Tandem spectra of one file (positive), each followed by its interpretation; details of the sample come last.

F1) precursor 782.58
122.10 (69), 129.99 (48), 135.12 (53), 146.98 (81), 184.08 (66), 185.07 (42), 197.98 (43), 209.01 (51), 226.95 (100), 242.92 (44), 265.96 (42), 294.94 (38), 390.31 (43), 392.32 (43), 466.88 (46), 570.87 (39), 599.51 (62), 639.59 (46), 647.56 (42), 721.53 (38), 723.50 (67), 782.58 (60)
Best ion formula, uncertain: C42H82NNaO8P+. Another ion of the same compound would help confirm this. RT 731 s.

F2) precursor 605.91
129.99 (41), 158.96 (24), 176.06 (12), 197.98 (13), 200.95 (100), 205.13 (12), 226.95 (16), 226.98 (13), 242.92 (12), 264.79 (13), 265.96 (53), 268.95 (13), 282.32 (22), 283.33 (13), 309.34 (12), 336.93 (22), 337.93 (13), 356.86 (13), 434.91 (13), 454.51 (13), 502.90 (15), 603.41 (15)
Reads as inorganic or metal-containing ion. RT 731 s.

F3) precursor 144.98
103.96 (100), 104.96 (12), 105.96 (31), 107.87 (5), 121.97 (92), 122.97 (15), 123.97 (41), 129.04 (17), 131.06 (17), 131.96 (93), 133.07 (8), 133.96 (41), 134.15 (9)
Reads as inorganic or metal-containing ion. RT 739 s.

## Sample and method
Species: Homo sapiens
Mass spectrometer: maXis
Preparation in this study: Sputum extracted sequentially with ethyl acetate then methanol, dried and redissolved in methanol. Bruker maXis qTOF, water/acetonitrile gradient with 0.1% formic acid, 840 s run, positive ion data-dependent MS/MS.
Run details: method: Bruker maXis qTOF, positive mode, LC-MS/MS; extract: ethyl acetate then methanol; material: sputum; clinical group: cystic fibrosis
Dataset: CF Sputum Samples Exacerbation Longitudinal
Tags: cystic fibrosis, sputum
